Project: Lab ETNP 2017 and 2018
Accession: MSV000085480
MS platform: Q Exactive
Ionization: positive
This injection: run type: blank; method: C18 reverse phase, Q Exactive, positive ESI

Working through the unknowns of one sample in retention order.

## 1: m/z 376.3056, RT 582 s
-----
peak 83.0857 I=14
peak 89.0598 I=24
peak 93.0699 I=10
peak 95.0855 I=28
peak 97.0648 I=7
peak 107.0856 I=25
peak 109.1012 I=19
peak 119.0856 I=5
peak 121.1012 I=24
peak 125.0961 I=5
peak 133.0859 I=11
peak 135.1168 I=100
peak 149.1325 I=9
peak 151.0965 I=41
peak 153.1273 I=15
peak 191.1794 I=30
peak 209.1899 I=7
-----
Likely formula C20H38O5 ([M+NH4]+, ion C20H42NO5+). Estimated probability 0.89.
Peaks: 191.1794 C14H23+; 153.1273 C10H17O+; 151.0965 C6H15O4+; 149.1325 C11H17+; 135.1168 C10H15+; 125.0961 C8H13O+; 121.1012 C9H13+; 119.0856 C9H11+; 109.1012 C8H13+; 107.0856 C8H11+; 97.0648 C6H9O+; 95.0855 C7H11+; 93.0699 C7H9+; 83.0857 C6H11+

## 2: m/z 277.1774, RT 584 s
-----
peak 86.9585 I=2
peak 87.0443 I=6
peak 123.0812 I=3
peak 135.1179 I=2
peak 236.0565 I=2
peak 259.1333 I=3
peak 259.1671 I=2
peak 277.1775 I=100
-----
Tentative composition C15H26NaO3+. Estimated probability 0.81.
Peaks: 277.1775 C15H26NaO3+ (precursor); 259.1671 C15H24NaO2+; 135.1179 C10H15+; 123.0812 C8H11O+; 87.0443 C4H7O2+
Ranked candidates for C15H26O3 [M+Na]+: Rhombitriol, C=C1CCCC2(C)CC(O)C(C(C)(C)O)CC12O (0.14); CC(=O)CCCC1(C)CCC(C(C)(C)O)CC1=O (0.03); none of these (0.83)

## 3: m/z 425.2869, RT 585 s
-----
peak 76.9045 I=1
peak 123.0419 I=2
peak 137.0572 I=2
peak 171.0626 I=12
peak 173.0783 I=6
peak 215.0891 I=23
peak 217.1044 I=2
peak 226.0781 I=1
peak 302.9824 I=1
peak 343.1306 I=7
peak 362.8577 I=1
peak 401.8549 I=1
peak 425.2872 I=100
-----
Tentative composition C22H42NaO6+. Estimated probability 0.63.
Peaks: 425.2872 C22H42NaO6+ (precursor); 217.1044 C8H18NaO5+; 215.0891 C8H16NaO5+; 173.0783 C6H14NaO4+; 171.0626 C6H12NaO4+; 137.0572 C6H10NaO2+; 123.0419 C5H8NaO2+

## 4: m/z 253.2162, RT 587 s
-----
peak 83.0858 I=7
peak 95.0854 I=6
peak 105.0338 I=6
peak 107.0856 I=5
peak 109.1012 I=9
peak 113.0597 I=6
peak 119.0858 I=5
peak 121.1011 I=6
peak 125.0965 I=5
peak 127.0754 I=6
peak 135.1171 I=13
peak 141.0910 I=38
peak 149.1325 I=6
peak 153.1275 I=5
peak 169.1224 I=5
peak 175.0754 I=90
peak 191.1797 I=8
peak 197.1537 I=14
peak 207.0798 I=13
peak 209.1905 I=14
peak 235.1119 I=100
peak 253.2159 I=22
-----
Tentative composition C16H29O2+. Some main peaks are unassigned, so the spectrum may be mixed.

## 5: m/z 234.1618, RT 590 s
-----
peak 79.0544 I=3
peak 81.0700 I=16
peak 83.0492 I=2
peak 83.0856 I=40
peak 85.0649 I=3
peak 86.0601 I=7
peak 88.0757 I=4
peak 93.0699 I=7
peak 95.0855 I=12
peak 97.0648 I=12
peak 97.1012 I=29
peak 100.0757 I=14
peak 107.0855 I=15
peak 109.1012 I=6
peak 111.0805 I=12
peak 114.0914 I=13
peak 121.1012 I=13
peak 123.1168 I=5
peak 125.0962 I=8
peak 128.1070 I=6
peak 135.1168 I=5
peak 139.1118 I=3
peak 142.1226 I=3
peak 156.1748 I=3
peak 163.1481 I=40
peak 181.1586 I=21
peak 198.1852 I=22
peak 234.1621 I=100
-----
[M+H]+ of C12H24ClNO; a weak lead is 12-chlorododecanamide, NC(=O)CCCCCCCCCCCCl or something close to it. Estimated probability 0.68.
Peaks: 234.1621 C12H25ClNO+ (precursor); 198.1852 C12H24NO+; 156.1748 C10H22N+; 142.1226 C8H16NO+; 128.1070 C7H14NO+; 125.0962 C8H13O+; 123.1168 C9H15+; 121.1012 C9H13+; 114.0914 C6H12NO+; 111.0805 C7H11O+; 109.1012 C8H13+; 107.0855 C8H11+; 100.0757 C5H10NO+; 97.1012 C7H13+; 97.0648 C6H9O+; 95.0855 C7H11+; 93.0699 C7H9+; 88.0757 C4H10NO+; 86.0601 C4H8NO+; 85.0649 C5H9O+; 83.0856 C6H11+; 83.0492 C5H7O+; 81.0700 C6H9+; 79.0544 C6H7+
Ranked candidates for C12H24ClNO [M+H]+: 12-chlorododecanamide, NC(=O)CCCCCCCCCCCCl (0.68); none of these (0.32)

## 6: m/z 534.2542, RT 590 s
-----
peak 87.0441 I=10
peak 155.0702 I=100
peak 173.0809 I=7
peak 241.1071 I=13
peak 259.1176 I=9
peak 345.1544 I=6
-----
[M+NH4]+ of C24H36O12; best candidate, uncertain: CC1CC(=O)OC(C)CC(=O)OC(C)CC(=O)OC(C)CC(=O)OC(C)CC(=O)OC(C)CC(=O)O1. Estimated probability 0.61.
Peaks: 345.1544 C16H25O8+; 259.1176 C12H19O6+; 241.1071 C12H17O5+; 173.0809 C8H13O4+; 155.0702 C8H11O3+; 87.0441 C4H7O2+
Ranked candidates for C24H36O12 [M+NH4]+: CC1CC(=O)OC(C)CC(=O)OC(C)CC(=O)OC(C)CC(=O)OC(C)CC(=O)OC(C)CC(=O)O1 (0.61); CCC1OC(=O)C(CC)OC(=O)C(CC)OC(=O)C(CC)OC(=O)C(CC)OC(=O)C(CC)OC1=O (0.09); none of these (0.30)

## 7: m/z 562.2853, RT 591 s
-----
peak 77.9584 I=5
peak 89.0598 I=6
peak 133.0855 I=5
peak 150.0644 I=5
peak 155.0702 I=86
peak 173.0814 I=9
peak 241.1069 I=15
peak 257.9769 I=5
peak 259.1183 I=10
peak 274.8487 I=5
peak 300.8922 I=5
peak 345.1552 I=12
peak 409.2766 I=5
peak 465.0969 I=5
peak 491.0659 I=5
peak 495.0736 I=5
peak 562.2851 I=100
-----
Low-mass fragments fit 155.0702 C8H11O3+, 89.0598 C4H9O2+.

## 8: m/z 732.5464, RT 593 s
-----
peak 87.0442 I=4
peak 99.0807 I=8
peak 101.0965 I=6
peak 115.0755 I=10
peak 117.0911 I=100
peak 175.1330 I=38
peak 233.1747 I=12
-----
Likely PPG (12), CC(O)COC(C)COC(C)COC(C)COC(C)COC(C)COC(C)COC(C)COC(C)COC(C)COC(C)COC(C)CO (C36H74O13, [M+NH4]+). Likely class: Organooxygen compounds. Estimated probability 0.88.
Peaks: 233.1747 C12H25O4+; 175.1330 C9H19O3+; 117.0911 C6H13O2+; 115.0755 C6H11O2+; 101.0965 C6H13O+; 99.0807 C6H11O+; 87.0442 C4H7O2+
Ranked candidates for C36H74O13 [M+NH4]+: PPG (12), CC(O)COC(C)COC(C)COC(C)COC(C)COC(C)COC(C)COC(C)COC(C)COC(C)COC(C)COC(C)CO (0.88); none of these (0.12)

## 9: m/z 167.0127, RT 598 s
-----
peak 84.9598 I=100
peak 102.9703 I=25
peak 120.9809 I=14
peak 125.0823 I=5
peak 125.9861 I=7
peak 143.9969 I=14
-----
Reads as inorganic or metal-containing ion. Estimated probability 0.80.

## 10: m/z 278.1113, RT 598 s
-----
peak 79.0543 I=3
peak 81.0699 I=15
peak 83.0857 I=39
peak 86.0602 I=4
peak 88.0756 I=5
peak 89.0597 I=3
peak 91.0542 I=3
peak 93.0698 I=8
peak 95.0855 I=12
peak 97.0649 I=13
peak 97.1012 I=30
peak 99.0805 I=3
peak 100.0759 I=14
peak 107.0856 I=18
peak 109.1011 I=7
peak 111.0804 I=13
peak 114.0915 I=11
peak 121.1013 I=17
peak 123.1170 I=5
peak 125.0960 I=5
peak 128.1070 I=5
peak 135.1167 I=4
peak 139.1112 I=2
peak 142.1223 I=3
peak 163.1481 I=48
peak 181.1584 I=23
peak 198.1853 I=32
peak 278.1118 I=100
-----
Likely formula C12H24BrNO ([M+H]+, ion C12H25BrNO+). Estimated probability 0.70.
Peaks: 278.1118 C12H25BrNO+ (precursor); 198.1853 C12H24NO+; 142.1223 C8H16NO+; 139.1112 C9H15O+; 135.1167 C10H15+; 128.1070 C7H14NO+; 125.0960 C8H13O+; 123.1170 C9H15+; 121.1013 C9H13+; 114.0915 C6H12NO+; 111.0804 C7H11O+; 109.1011 C8H13+; 107.0856 C8H11+; 100.0759 C5H10NO+; 99.0805 C6H11O+; 97.1012 C7H13+; 97.0649 C6H9O+; 95.0855 C7H11+; 93.0698 C7H9+; 88.0756 C4H10NO+; 86.0602 C4H8NO+; 83.0857 C6H11+; 81.0699 C6H9+; 79.0543 C6H7+
Ranked candidates for C12H24BrNO [M+H]+: 12-bromododecanamide, NC(=O)CCCCCCCCCCCBr (0.37); none of these (0.63)

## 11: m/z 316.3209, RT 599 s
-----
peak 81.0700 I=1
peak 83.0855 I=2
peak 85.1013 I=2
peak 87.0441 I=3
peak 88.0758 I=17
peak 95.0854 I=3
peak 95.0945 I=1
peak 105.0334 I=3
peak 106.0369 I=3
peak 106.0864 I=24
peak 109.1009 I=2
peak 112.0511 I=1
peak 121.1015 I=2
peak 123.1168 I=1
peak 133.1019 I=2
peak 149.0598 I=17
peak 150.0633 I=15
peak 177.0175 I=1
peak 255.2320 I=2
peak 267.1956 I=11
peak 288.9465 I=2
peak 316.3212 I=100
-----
The ion is C19H42NO2+.

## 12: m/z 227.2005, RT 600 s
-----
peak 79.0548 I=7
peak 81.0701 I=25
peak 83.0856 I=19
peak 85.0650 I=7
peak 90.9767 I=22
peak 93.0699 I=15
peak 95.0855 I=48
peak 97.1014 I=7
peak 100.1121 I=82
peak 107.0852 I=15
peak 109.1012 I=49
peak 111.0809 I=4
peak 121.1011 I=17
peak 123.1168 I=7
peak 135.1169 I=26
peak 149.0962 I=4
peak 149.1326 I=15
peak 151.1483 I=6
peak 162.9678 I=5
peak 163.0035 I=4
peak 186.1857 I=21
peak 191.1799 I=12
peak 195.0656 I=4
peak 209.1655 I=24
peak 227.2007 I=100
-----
Likely formula C14H26O2 ([M+H]+, ion C14H27O2+). Estimated probability 0.96.
Peaks: 227.2007 C14H27O2+ (precursor); 191.1799 C14H23+; 151.1483 C11H19+; 149.1326 C11H17+; 123.1168 C9H15+; 121.1011 C9H13+; 111.0809 C7H11O+; 109.1012 C8H13+; 107.0852 C8H11+; 97.1014 C7H13+; 95.0855 C7H11+; 93.0699 C7H9+; 85.0650 C5H9O+; 83.0856 C6H11+; 81.0701 C6H9+; 79.0548 C6H7+

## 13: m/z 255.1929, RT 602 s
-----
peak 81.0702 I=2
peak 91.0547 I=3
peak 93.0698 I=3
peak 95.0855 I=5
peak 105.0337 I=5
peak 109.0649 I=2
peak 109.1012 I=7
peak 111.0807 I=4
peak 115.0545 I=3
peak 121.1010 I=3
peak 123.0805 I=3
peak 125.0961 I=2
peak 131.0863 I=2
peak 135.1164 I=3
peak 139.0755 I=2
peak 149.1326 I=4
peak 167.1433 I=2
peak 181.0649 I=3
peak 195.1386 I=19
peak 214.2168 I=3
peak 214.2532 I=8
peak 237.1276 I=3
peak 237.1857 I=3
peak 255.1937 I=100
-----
Tentative composition C13H28NaO3+. This ion alone may not settle the call.

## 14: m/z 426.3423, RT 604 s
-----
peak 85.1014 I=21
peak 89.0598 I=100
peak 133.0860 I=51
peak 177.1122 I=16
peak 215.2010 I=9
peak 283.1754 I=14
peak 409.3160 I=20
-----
[M+NH4]+ of C21H44O7; best candidate, uncertain: CCCCCCCCCOCCOCCOCCOCCOCCOCCO. Estimated probability 0.66.
Peaks: 409.3160 C21H45O7+; 283.1754 C12H27O7+; 215.2010 C13H27O2+; 177.1122 C8H17O4+; 133.0860 C6H13O3+; 89.0598 C4H9O2+; 85.1014 C6H13+
Ranked candidates for C21H44O7 [M+NH4]+: CCCCCCCCCOCCOCCOCCOCCOCCOCCO (0.66); none of these (0.34)

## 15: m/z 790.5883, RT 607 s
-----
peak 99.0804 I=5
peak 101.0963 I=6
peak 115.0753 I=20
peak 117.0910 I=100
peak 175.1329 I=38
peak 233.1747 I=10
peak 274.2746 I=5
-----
Likely CC(O)COC(C)COC(C)COC(C)COC(C)COC(C)COC(C)COC(C)COC(C)COC(C)COC(C)COC(C)COC(C)CO (C39H80O14, [M+NH4]+). Estimated probability 0.75.
Peaks: 274.2746 C16H36NO2+; 233.1747 C12H25O4+; 175.1329 C9H19O3+; 117.0910 C6H13O2+; 115.0753 C6H11O2+; 101.0963 C6H13O+; 99.0804 C6H11O+
Ranked candidates for C39H80O14 [M+NH4]+: CC(O)COC(C)COC(C)COC(C)COC(C)COC(C)COC(C)COC(C)COC(C)COC(C)COC(C)COC(C)COC(C)CO (0.75); none of these (0.25)

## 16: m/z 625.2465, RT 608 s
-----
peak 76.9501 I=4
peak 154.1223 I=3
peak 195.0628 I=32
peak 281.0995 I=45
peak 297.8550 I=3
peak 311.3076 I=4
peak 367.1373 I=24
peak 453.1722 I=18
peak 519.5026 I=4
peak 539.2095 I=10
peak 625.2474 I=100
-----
[M+Na]+ of C28H42O14; best candidate, uncertain: CC1CC(=O)OC(C)CC(=O)OC(C)CC(=O)OC(C)CC(=O)OC(C)CC(=O)OC(C)CC(=O)OC(C)CC(=O)O1. Likely class: Carboxylic acids and derivatives. Estimated probability 0.57.
Peaks: 625.2474 C28H42NaO14+ (precursor); 539.2095 C24H36NaO12+; 453.1722 C20H30NaO10+; 367.1373 C16H24NaO8+; 281.0995 C12H18NaO6+; 195.0628 C8H12NaO4+
Ranked candidates for C28H42O14 [M+Na]+: CC1CC(=O)OC(C)CC(=O)OC(C)CC(=O)OC(C)CC(=O)OC(C)CC(=O)OC(C)CC(=O)OC(C)CC(=O)O1 (0.57); CCC1OC(=O)C(CC)OC(=O)C(CC)OC(=O)C(CC)OC(=O)C(CC)OC(=O)C(CC)OC(=O)C(CC)OC1=O (0.06); none of these (0.37)

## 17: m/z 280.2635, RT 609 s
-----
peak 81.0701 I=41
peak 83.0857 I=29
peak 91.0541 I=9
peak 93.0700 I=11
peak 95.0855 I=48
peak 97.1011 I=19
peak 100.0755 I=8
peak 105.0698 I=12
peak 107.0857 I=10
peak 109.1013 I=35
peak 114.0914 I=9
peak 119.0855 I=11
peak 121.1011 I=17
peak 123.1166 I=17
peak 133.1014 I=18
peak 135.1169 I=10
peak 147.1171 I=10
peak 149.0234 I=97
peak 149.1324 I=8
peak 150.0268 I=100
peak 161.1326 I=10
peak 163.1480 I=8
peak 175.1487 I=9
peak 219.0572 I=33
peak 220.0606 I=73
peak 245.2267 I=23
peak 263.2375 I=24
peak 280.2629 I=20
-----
Tentative composition C18H34NO+. Estimated probability 0.54.
Peaks: 280.2629 C18H34NO+ (precursor); 263.2375 C18H31O+; 245.2267 C18H29+; 163.1480 C12H19+; 149.1324 C11H17+; 147.1171 C11H15+; 135.1169 C10H15+; 133.1014 C10H13+; 123.1166 C9H15+; 121.1011 C9H13+; 119.0855 C9H11+; 114.0914 C6H12NO+; 109.1013 C8H13+; 107.0857 C8H11+; 105.0698 C8H9+; 100.0755 C5H10NO+; 97.1011 C7H13+; 95.0855 C7H11+; 93.0700 C7H9+; 91.0541 C7H7+; 83.0857 C6H11+; 81.0701 C6H9+

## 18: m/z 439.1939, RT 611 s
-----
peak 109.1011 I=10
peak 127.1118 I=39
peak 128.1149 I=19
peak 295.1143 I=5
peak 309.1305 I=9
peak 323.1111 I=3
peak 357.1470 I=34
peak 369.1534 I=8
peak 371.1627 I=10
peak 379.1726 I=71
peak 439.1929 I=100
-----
Likely formula C20H32O9 ([M+Na]+, ion C20H32NaO9+). Estimated probability 0.85.
Peaks: 439.1929 C20H32NaO9+ (precursor); 379.1726 C18H28NaO7+; 323.1111 C14H20NaO7+; 309.1305 C14H22NaO6+; 295.1143 C13H20NaO6+; 127.1118 C8H15O+; 109.1011 C8H13+

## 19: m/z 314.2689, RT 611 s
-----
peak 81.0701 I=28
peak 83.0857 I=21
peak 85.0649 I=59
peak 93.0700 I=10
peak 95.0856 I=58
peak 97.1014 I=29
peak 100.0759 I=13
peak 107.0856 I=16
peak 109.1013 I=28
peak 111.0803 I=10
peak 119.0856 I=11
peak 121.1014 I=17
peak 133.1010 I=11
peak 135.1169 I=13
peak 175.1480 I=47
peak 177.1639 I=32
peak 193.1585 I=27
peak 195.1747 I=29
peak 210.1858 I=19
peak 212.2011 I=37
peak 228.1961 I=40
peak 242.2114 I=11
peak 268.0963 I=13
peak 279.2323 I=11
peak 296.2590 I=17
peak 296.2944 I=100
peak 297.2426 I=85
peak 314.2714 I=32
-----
The ion is C18H36NO3+. Estimated probability 0.97.
Peaks: 314.2714 C18H36NO3+ (precursor); 297.2426 C18H33O3+; 296.2590 C18H34NO2+; 279.2323 C18H31O2+; 242.2114 C14H28NO2+; 228.1961 C13H26NO2+; 212.2011 C13H26NO+; 210.1858 C13H24NO+; 195.1747 C13H23O+; 135.1169 C10H15+; 133.1010 C10H13+; 121.1014 C9H13+; 119.0856 C9H11+; 111.0803 C7H11O+; 109.1013 C8H13+; 107.0856 C8H11+; 100.0759 C5H10NO+; 97.1014 C7H13+; 95.0856 C7H11+; 93.0700 C7H9+; 85.0649 C5H9O+; 83.0857 C6H11+; 81.0701 C6H9+
